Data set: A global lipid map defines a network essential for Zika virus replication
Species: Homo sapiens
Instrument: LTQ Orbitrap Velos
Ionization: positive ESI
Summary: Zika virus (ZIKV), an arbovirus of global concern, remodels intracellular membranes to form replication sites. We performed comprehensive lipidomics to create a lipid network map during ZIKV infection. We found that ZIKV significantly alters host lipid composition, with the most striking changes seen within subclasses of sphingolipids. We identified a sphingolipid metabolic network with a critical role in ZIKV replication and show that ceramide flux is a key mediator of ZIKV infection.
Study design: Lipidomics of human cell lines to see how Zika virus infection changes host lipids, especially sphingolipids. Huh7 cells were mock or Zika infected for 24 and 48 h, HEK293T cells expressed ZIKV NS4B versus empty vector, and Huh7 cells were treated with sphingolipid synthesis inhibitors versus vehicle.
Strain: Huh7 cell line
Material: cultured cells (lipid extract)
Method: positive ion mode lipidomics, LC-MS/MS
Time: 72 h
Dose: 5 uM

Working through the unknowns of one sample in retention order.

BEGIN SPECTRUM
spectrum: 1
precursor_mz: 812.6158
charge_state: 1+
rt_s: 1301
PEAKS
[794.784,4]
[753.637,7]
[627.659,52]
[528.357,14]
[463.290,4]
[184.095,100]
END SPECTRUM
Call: The ion is C46H87NO8P+. A better scan would help confirm this.

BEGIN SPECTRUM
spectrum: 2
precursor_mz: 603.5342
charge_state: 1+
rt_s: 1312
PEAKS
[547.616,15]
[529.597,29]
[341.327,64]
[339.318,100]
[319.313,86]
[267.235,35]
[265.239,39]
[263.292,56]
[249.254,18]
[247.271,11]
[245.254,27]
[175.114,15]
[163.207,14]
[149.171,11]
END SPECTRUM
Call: The ion is C39H71O4+. A better scan would help confirm this. Much of the strong signal is not assigned to this ion.

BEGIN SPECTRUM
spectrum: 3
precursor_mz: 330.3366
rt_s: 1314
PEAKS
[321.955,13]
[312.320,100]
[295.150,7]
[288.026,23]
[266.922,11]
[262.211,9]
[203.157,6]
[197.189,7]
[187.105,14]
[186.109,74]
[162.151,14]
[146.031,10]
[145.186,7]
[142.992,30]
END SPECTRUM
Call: Ion formula probably C20H44NO2+.

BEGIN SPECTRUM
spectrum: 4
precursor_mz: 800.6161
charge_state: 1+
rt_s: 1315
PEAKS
[757.612,11] (C44H86O7P+ loss of HNCO)
[756.619,13]
[184.002,100] (C3H7NO6P+)
END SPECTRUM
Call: Likely formula C45H86NO8P ([M+H]+, ion C45H87NO8P+). Likely class: Glycerophospholipids. Confidence 0.79.

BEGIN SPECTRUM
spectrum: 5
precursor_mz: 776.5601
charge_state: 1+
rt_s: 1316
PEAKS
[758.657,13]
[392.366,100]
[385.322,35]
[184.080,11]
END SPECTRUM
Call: The ion is C45H79NO7P+. A better scan would help confirm this. Confidence 0.97.

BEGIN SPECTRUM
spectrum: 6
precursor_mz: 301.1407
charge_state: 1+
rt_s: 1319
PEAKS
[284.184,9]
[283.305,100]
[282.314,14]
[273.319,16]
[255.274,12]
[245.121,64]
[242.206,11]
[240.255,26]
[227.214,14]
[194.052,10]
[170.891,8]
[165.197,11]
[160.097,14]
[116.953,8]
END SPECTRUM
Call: Fragments with one fitting formula: 160.097 C7H14NO3+.

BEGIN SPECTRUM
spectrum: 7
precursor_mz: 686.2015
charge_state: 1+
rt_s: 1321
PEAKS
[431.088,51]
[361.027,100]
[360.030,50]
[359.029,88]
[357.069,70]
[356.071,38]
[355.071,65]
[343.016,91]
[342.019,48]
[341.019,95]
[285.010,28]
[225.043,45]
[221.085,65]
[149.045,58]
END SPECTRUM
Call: Fragments with one fitting formula: 149.045 C5H9O5+.

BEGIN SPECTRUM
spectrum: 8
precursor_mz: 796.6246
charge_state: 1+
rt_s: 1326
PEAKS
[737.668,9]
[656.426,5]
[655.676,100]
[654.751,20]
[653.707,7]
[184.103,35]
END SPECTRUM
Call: Ion formula probably C46H87NO7P+. A better scan would help confirm this. Much of the strong signal is not assigned to this ion.

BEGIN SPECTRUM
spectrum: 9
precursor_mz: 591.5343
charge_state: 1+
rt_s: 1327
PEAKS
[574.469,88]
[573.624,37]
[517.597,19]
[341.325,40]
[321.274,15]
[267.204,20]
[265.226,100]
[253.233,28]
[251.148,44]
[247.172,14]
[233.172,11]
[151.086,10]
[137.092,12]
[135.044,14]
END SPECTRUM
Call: The ion is C38H71O4+. A better scan would help confirm this. Much of the strong signal is not assigned to this ion.

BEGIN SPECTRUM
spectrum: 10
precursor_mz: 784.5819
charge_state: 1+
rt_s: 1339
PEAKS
[784.586,7] (precursor)
[725.511,21] (C39H75NaO8P+ loss of C3H9N)
[601.518,64] (C37H70NaO4+)
[579.536,54] (C37H71O4+)
[441.238,6] (C21H39NaO6P+)
[146.982,100] (C2H5NaO4P+)
END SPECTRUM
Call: Ion formula probably C42H84NNaO8P+. Confidence 0.63.

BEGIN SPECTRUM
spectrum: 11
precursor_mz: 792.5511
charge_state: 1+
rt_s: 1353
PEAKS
[749.511,11] (C41H75NaO8P+ loss of C2H5N)
[651.534,100]
[629.551,26] (C41H73O4+)
[465.239,5] (C23H39NaO6P+)
[341.305,13] (C21H41O3+)
[186.078,8]
[185.077,9]
[184.074,26]
[164.009,40] (C2H8NNaO4P+)
[120.966,24]
END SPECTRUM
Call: Ion formula probably C43H80NNaO8P+. Confidence 0.82.

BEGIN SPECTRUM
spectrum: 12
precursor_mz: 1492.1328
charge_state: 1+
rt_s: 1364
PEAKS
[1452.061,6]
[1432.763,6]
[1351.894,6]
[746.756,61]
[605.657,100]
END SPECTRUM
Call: Ion formula probably C82H161N2O16P2+. This ion alone may not settle the call. Much of the strong signal is not assigned to this ion.

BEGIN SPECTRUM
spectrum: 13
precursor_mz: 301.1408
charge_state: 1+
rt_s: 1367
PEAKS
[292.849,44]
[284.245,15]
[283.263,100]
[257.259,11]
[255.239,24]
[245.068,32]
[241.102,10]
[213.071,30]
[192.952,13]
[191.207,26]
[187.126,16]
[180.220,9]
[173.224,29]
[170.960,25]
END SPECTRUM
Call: The ion is C16H22NaO4+. This ion alone may not settle the call. Much of the strong signal is not assigned to this ion.

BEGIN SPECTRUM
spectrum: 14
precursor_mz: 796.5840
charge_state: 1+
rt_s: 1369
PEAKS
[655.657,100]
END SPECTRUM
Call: Ion formula probably C45H83NO8P+. Much of the strong signal is not assigned to this ion.

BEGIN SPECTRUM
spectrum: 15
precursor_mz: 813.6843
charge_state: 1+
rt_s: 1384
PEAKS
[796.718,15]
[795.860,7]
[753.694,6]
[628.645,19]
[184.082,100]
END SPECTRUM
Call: Ion formula probably C47H94N2O6P+. A better scan would help confirm this.

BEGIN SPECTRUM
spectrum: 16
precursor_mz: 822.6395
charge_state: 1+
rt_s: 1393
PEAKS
[763.581,13]
[762.579,10] (C45H81NO6P+ loss of C3H8O)
[639.589,52] (C47H75+)
[638.586,43] (C43H76NO2+)
[184.074,100] (C5H15NO4P+)
[146.982,10]
END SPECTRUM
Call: A weak lead: PC O-40:5, C48H88NO7P, [M+H]+. Confidence 0.55.

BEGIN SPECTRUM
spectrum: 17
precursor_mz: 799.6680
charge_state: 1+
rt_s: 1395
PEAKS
[781.743,14]
[659.403,5]
[658.687,100] (C45H88NO+)
[657.746,13]
[184.022,70]
END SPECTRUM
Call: A weak lead: PE-Cer 44:1;O3, C46H93N2O7P, [M+H-H2O]+. A better scan would help confirm this. Confidence 0.69.

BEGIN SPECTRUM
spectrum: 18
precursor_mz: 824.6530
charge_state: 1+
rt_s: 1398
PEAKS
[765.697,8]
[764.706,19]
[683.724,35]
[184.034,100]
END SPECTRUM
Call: Ion formula probably C48H91NO7P+. Much of the strong signal is not assigned to this ion.

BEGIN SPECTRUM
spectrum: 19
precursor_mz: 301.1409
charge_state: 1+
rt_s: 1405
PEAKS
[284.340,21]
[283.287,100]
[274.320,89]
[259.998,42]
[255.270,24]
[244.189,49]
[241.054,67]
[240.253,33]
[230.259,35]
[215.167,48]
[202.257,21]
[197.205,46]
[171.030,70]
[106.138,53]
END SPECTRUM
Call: The ion is C16H22NaO4+. This ion alone may not settle the call. Much of the strong signal is not assigned to this ion.

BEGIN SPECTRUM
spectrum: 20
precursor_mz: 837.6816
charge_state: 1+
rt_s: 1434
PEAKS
[778.611,45] (C44H86NNaO6P+ loss of C3H9N)
[654.617,100]
[632.636,7] (C42H82NO2+)
[146.982,22] (C2H5NaO4P+)
END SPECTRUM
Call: Probably SM 42:1;O2, C47H95N2O6P, as [M+Na]+. Confidence 0.83.

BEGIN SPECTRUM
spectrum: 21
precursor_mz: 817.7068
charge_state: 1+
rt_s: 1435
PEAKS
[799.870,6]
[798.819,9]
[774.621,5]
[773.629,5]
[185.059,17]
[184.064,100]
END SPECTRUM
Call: Ion formula probably C47H96N2O6P+. What was isolated is the M+2 isotope of that ion.

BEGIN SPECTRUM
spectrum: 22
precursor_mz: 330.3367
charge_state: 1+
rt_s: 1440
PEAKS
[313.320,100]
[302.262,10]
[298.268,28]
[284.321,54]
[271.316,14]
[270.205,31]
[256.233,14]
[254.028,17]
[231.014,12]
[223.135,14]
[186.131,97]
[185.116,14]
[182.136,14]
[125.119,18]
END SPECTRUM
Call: Ion formula probably C20H44NO2+.

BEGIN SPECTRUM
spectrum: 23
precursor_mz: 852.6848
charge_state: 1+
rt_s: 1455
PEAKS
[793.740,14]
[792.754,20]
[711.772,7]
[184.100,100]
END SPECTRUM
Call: Ion formula probably C50H95NO7P+. A better scan would help confirm this.

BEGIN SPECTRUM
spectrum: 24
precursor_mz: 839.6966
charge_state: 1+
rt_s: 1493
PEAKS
[780.626,51] (C44H88NNaO6P+ loss of C3H9N)
[774.546,7]
[656.633,100]
[634.652,8] (C42H84NO2+)
[146.982,25] (C2H5NaO4P+)
END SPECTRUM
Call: Likely formula C47H97N2O6P ([M+Na]+, ion C47H97N2NaO6P+). Confidence 0.75.

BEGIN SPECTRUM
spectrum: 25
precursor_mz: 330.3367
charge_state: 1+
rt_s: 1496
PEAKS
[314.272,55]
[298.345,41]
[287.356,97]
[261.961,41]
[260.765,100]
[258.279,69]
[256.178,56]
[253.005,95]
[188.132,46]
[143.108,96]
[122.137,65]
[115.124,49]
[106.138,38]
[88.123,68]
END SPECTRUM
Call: Ion formula probably C20H44NO2+.

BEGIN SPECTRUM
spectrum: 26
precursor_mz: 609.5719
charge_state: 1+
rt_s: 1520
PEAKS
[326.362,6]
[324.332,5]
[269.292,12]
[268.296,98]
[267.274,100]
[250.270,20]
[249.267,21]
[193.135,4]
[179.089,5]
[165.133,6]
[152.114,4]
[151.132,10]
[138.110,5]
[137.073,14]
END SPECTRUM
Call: Ion formula probably C39H75O4+. What was isolated is the M+2 isotope of that ion.

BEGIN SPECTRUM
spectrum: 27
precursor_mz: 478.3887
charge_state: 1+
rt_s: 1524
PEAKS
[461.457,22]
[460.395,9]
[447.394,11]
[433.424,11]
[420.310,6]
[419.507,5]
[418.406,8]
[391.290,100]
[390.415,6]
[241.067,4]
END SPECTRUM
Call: Ion formula probably C29H52NO4+. Much of the strong signal is not assigned to this ion.

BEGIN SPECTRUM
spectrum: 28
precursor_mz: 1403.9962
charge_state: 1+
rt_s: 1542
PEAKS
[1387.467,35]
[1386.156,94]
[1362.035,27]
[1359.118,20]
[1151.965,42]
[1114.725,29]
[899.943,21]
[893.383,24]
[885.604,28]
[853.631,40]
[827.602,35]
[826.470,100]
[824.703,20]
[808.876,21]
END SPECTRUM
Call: Ion formula probably C77H145O17P2+. This ion alone may not settle the call.

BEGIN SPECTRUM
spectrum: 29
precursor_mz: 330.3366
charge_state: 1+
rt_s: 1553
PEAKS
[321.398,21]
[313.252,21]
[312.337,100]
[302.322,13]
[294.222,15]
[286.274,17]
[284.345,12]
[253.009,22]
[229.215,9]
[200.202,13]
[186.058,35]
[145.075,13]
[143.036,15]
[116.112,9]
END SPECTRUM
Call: Ion formula probably C20H44NO2+.
